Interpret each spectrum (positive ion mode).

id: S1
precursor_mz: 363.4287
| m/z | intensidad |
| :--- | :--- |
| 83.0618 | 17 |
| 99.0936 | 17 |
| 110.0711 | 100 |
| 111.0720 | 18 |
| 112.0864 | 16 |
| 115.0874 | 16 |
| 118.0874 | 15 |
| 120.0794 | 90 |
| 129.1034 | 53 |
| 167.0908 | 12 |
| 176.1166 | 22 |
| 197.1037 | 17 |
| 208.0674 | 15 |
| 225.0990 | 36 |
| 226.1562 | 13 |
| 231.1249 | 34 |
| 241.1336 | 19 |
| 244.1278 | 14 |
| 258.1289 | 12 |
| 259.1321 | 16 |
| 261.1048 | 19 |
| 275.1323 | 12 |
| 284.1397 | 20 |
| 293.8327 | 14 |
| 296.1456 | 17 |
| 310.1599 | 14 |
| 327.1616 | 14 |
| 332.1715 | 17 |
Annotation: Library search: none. No formula scored well. Fragments with one fitting formula: 118.0874 C5H12NO2+, 115.0874 C5H11N2O+. Eluted at 183 s.

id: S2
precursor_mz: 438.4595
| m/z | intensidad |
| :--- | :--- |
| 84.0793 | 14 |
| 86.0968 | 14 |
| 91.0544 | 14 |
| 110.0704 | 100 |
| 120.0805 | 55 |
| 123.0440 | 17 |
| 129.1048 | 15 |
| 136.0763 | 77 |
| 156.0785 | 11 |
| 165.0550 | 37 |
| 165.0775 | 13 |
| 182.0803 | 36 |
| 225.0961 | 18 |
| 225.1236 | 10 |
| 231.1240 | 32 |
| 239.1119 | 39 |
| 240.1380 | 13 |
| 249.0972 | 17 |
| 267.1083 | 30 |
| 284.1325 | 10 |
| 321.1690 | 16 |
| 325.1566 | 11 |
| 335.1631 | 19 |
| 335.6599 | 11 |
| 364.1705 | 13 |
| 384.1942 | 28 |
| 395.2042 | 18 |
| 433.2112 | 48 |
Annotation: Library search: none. No formula scored well. Fragments with one fitting formula: 136.0763 C8H10NO+, 120.0805 C8H10N+, 91.0544 C7H7+, 86.0968 C5H12N+, 84.0793 C5H10N+. Eluted at 189 s.

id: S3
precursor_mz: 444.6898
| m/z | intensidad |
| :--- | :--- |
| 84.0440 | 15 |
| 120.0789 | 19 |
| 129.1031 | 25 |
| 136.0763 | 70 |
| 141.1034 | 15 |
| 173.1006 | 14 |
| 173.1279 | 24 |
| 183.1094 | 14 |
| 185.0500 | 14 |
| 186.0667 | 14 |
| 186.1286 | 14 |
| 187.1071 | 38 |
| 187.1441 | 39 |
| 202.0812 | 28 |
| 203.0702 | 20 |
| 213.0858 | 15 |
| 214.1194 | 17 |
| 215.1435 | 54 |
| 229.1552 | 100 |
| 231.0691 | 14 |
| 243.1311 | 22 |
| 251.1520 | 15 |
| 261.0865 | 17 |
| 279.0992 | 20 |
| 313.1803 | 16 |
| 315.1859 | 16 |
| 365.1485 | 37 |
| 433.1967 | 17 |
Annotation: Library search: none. No formula scored well. Fragments with one fitting formula: 136.0763 C8H10NO+, 129.1031 C6H13N2O+. Eluted at 190 s.

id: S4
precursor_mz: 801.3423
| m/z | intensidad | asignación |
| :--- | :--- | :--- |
| 86.0969 | 12 | C5H12N+ |
| 126.0543 | 7 | C6H8NO2+ |
| 129.1078 | 8 |  |
| 167.1139 | 8 | C4H15N4O3+ |
| 226.1161 | 11 |  |
| 248.0872 | 31 |  |
| 249.1601 | 20 | C14H21N2O2+ |
| 250.1179 | 36 | C12H16N3O3+ |
| 277.1541 | 16 | C15H21N2O3+ |
| 278.1136 | 85 |  |
| 279.0999 | 27 |  |
| 280.1075 | 7 | C16H14N3O2+ |
| 292.1021 | 6 |  |
| 327.2060 | 7 |  |
| 363.2068 | 10 |  |
| 373.1823 | 13 |  |
| 374.1711 | 15 |  |
| 391.1947 | 100 |  |
| 392.1898 | 28 |  |
| 411.1520 | 35 |  |
| 412.1600 | 8 |  |
| 441.1718 | 7 |  |
| 468.2148 | 6 |  |
| 472.2733 | 7 |  |
| 524.2350 | 12 |  |
| 554.2649 | 6 |  |
| 555.2532 | 11 |  |
| 669.2870 | 10 |  |
Annotation: C36H49N8O13+; most likely C36H48N8O13 as [M+H]+. No structure assigned. Estimated probability 0.87. Eluted at 191 s.

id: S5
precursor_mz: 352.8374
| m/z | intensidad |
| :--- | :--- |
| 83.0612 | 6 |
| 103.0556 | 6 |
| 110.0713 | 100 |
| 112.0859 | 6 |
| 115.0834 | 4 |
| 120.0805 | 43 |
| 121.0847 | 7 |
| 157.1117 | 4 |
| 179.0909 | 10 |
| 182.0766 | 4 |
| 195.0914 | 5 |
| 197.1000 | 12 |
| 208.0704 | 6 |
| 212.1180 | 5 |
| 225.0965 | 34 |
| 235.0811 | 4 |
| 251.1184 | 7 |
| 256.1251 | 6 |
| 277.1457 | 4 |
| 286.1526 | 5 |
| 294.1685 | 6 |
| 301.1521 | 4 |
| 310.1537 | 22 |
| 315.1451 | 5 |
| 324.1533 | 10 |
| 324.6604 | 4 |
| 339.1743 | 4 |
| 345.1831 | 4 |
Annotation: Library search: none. No formula scored well. Fragments with one fitting formula: 120.0805 C8H10N+, 83.0612 C4H7N2+. Eluted at 197 s.

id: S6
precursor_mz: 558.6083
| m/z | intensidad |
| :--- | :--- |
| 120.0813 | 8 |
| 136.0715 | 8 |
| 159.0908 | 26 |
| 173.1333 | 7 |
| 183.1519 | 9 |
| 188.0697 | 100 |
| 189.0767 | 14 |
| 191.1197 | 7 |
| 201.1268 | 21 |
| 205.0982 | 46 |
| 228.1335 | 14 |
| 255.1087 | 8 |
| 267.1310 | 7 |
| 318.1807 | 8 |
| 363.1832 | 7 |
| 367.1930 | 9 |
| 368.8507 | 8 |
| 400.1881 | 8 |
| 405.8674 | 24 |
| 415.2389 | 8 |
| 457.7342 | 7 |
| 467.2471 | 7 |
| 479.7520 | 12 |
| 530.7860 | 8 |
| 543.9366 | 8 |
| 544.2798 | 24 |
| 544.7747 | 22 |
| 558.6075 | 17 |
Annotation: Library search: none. No formula scored well. Fragments with one fitting formula: 120.0813 C8H10N+. Eluted at 201 s.

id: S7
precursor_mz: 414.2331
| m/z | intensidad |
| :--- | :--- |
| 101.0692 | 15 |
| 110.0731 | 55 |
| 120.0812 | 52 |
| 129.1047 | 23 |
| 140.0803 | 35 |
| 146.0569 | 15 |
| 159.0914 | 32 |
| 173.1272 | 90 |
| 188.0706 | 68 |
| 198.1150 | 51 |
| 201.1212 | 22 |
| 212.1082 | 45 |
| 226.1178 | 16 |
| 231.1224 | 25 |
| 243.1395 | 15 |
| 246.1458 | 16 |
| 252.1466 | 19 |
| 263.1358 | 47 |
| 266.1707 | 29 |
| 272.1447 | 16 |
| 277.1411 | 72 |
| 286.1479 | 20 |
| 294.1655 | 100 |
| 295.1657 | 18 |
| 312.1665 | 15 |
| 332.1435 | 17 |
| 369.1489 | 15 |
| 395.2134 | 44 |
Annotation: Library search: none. No formula scored well. Fragments with one fitting formula: 120.0812 C8H10N+. Eluted at 208 s.

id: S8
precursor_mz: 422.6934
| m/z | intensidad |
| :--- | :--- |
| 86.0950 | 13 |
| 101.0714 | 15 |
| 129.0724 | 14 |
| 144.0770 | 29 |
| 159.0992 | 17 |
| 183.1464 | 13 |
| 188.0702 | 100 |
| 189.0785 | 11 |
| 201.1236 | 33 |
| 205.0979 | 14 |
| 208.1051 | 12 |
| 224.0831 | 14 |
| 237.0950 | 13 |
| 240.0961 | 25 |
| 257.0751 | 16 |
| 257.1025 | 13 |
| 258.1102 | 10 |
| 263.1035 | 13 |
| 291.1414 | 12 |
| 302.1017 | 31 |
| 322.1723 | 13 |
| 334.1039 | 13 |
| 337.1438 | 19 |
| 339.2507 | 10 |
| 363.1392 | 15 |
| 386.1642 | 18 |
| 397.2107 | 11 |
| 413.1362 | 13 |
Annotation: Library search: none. No formula scored well. Fragments with one fitting formula: 101.0714 C4H9N2O+, 86.0950 C5H12N+. Eluted at 226 s.

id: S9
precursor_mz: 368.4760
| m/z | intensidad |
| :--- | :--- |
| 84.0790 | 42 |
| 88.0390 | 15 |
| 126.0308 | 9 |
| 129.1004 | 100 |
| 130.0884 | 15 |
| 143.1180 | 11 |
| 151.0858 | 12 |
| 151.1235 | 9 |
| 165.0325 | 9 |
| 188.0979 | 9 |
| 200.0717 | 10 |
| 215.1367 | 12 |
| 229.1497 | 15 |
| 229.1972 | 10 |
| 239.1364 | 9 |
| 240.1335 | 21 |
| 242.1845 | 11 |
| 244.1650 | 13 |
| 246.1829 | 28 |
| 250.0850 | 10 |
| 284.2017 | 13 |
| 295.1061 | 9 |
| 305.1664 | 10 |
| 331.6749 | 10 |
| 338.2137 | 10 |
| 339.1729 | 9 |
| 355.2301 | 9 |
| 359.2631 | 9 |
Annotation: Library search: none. No formula scored well. Fragments with one fitting formula: 151.1235 C9H15N2+, 88.0390 C3H6NO2+. Eluted at 255 s.

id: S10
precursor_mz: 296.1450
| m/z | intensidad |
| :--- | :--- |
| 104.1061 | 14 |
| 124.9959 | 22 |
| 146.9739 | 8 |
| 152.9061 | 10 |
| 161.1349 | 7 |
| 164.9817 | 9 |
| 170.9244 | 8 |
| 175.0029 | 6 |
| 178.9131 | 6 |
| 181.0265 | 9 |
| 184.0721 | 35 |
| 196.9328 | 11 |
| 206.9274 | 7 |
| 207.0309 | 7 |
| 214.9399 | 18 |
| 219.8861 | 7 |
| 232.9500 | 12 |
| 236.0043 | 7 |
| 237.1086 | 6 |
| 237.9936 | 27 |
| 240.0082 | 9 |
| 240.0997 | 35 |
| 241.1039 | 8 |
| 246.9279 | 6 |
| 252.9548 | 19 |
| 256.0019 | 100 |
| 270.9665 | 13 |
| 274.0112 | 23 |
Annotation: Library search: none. No formula scored well. Fragments with one fitting formula: 104.1061 C5H14NO+. Eluted at 396 s.

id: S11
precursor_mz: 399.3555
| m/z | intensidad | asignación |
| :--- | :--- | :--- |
| 124.9936 | 4 |  |
| 135.1159 | 6 | C10H15+ |
| 139.0028 | 5 |  |
| 175.0281 | 4 |  |
| 176.0009 | 4 |  |
| 176.9767 | 4 |  |
| 182.9840 | 5 |  |
| 184.0677 | 5 |  |
| 197.0987 | 6 |  |
| 224.0365 | 5 |  |
| 229.1556 | 4 | C11H21N2O3+ |
| 239.0815 | 5 |  |
| 256.0101 | 11 |  |
| 277.8570 | 4 |  |
| 292.9210 | 5 |  |
| 293.8674 | 4 |  |
| 296.2935 | 100 | C19H38NO+ |
| 296.3375 | 5 |  |
| 297.2990 | 13 |  |
| 298.3021 | 5 |  |
| 299.3546 | 4 |  |
| 305.1139 | 4 |  |
| 318.2169 | 6 |  |
| 379.3195 | 4 |  |
| 388.2220 | 4 |  |
Annotation: Likely pendecamaine, CCCCCCCCCCCCCCCC(=O)NCCC[N+](C)(C)CC(=O)[O-] or a close isomer (C23H46N2O3, [M+H]+). A better scan would help confirm this. Estimated probability 0.74. Eluted at 404 s.
Ranked candidates for C23H46N2O3 [M+H]+: pendecamaine, CCCCCCCCCCCCCCCC(=O)NCCC[N+](C)(C)CC(=O)[O-], p=0.74 | other, p=0.26

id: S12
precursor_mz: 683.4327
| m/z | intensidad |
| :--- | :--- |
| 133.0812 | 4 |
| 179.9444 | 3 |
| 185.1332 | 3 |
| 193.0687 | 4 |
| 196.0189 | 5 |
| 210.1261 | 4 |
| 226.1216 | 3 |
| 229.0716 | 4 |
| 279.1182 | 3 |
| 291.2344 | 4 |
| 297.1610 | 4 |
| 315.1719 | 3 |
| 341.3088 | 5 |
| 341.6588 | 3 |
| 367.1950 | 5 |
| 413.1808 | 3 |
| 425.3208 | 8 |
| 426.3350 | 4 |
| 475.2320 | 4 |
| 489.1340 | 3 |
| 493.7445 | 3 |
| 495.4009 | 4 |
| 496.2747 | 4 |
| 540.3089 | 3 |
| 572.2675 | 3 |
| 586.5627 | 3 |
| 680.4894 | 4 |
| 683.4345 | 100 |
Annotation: Tentative composition C35H64NaO11+. Another ion of the same compound would help confirm this. Eluted at 437 s.

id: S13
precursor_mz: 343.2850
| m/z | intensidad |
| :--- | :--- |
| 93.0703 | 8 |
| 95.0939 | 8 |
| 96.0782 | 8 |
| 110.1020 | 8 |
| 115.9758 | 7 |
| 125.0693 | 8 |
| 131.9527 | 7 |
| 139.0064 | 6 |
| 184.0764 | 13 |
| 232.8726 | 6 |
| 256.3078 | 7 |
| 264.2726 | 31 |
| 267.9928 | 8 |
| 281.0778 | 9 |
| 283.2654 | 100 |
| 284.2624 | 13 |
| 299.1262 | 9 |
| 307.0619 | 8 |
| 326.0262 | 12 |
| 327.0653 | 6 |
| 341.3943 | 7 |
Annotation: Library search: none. No formula scored well. Neutral losses: C2H4O2 to 283.2654. Fragments with one fitting formula: 93.0703 C7H9+. Eluted at 496 s.

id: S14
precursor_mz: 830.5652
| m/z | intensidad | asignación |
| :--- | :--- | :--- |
| 86.0957 | 8 | C5H12N+ |
| 121.0993 | 6 |  |
| 146.9843 | 6 | C4H4O4P+ |
| 165.1154 | 5 |  |
| 166.0995 | 11 |  |
| 170.0804 | 5 | C8H12NO3+ |
| 184.0742 | 100 |  |
| 184.1108 | 12 |  |
| 185.0732 | 5 |  |
| 223.1365 | 5 |  |
| 264.1445 | 5 |  |
| 356.0993 | 5 |  |
| 371.2630 | 9 |  |
| 401.0474 | 6 |  |
| 504.3457 | 7 |  |
| 521.2999 | 6 | C29H46O6P+ |
| 635.3682 | 5 | C35H56O8P+ |
| 644.5385 | 5 |  |
| 647.5045 | 28 |  |
| 648.5025 | 18 |  |
| 651.5237 | 7 |  |
| 667.3323 | 5 |  |
| 680.4978 | 6 |  |
| 771.4948 | 28 | C45H72O8P+ (C3H9N lost) |
| 772.5062 | 12 |  |
| 776.4744 | 5 |  |
| 789.5065 | 6 |  |
| 830.5660 | 52 | precursor |
Annotation: Tentatively the lipid PC 40:8 (C48H80NO8P, [M+H]+). Estimated probability 0.58. Eluted at 526 s.

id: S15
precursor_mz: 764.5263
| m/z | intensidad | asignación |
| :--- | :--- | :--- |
| 124.9969 | 2 |  |
| 146.9802 | 19 |  |
| 165.1666 | 2 |  |
| 172.1186 | 2 |  |
| 184.0728 | 100 |  |
| 185.0771 | 7 |  |
| 221.2274 | 2 |  |
| 279.2629 | 3 |  |
| 361.2691 | 3 |  |
| 544.6547 | 2 |  |
| 563.5344 | 12 |  |
| 583.4936 | 3 |  |
| 585.5197 | 8 |  |
| 623.5060 | 4 |  |
| 625.5219 | 5 | C41H69O4+ |
| 705.4793 | 7 | C41H70O7P+ (C2H5NO lost) |
| 706.4894 | 5 |  |
| 707.4977 | 15 | C41H72O7P+ (C2H3NO lost) |
| 707.5950 | 2 |  |
| 708.4858 | 5 |  |
| 709.5157 | 30 | C41H74O7P+ (C2HNO lost) |
| 710.5161 | 4 |  |
| 721.4764 | 2 |  |
| 760.5806 | 3 |  |
| 761.5641 | 2 |  |
| 761.5963 | 3 |  |
Annotation: Tentative composition C43H75NO8P+. Estimated probability 0.58. Eluted at 536 s.

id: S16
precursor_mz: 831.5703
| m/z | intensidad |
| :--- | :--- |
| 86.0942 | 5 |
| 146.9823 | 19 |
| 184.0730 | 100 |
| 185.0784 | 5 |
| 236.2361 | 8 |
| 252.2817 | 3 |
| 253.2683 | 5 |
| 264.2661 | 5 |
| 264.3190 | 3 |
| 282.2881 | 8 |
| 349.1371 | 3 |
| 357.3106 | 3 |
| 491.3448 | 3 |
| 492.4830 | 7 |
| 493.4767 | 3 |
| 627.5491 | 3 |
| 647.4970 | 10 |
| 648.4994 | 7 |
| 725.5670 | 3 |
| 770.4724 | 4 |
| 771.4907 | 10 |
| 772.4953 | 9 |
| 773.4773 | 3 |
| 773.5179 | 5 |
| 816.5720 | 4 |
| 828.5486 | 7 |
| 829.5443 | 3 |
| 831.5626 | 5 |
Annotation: Tentative composition C48H81NO8P+. The selected precursor is its M+1 isotope peak. Estimated probability 0.58. Eluted at 576 s.

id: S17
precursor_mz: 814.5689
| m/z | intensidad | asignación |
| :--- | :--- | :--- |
| 86.0962 | 3 |  |
| 146.9822 | 15 | C2H5NaO4P+ |
| 164.9891 | 3 |  |
| 184.0724 | 100 |  |
| 184.1307 | 4 |  |
| 185.0730 | 6 |  |
| 186.0757 | 4 |  |
| 266.2838 | 3 |  |
| 429.1483 | 3 |  |
| 497.2358 | 3 |  |
| 531.5247 | 3 |  |
| 631.5009 | 3 |  |
| 633.5200 | 4 |  |
| 635.5391 | 3 |  |
| 750.5295 | 3 |  |
| 751.5388 | 3 |  |
| 752.5184 | 3 |  |
| 754.4825 | 3 |  |
| 755.4891 | 17 |  |
| 756.5108 | 9 |  |
| 757.4988 | 17 |  |
| 758.5627 | 7 |  |
| 759.5422 | 6 |  |
| 780.6052 | 3 |  |
| 810.5768 | 5 |  |
| 812.5582 | 3 |  |
| 812.6049 | 10 |  |
| 814.5720 | 24 | precursor |
Annotation: Tentative composition C46H82NNaO7P+. Another ion of the same compound would help confirm this. Estimated probability 0.64. Eluted at 577 s.

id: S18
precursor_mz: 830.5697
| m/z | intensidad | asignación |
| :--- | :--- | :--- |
| 146.9828 | 19 | C4H4O4P+ |
| 167.1091 | 5 |  |
| 169.0778 | 6 |  |
| 184.0748 | 100 |  |
| 184.1094 | 5 | C6H19NO3P+ |
| 185.0807 | 17 |  |
| 215.0916 | 7 | C10H15O5+ |
| 225.0408 | 5 |  |
| 230.0607 | 8 |  |
| 284.9991 | 5 |  |
| 325.0179 | 5 |  |
| 355.0790 | 7 |  |
| 359.0309 | 5 |  |
| 385.3548 | 7 |  |
| 625.5303 | 5 |  |
| 626.5223 | 6 |  |
| 645.4840 | 22 |  |
| 647.4982 | 16 |  |
| 648.4981 | 9 |  |
| 649.5388 | 6 |  |
| 687.5430 | 6 | C43H76O4P+ |
| 769.4714 | 10 |  |
| 771.4974 | 26 | C45H72O8P+ (C3H9N lost) |
| 773.5396 | 7 | C46H78O7P+ (C2H3NO lost) |
| 774.4963 | 8 |  |
| 828.5409 | 17 |  |
| 828.5923 | 5 |  |
| 830.5602 | 22 | precursor |
Annotation: Tentative composition C48H81NO8P+. Likely class: Glycerophospholipids. Estimated probability 0.75. Eluted at 591 s.

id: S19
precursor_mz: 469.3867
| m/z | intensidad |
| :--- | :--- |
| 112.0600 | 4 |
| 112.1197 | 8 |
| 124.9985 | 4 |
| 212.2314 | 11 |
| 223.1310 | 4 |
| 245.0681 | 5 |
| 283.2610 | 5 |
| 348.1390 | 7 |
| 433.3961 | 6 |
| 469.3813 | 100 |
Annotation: Tentative composition C26H54NaO5+. Another ion of the same compound would help confirm this. Eluted at 605 s.

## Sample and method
Source: Homo sapiens
Instrument: maXis
Preparation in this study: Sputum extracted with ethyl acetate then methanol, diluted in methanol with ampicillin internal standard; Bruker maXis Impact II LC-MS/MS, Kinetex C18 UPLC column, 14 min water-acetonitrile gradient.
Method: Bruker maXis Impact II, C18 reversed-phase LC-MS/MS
Material: sputum
Extract: ethyl acetate and methanol
Clinical group: cystic fibrosis
Data set: Longitudinal CF Sputum Samples
Accession: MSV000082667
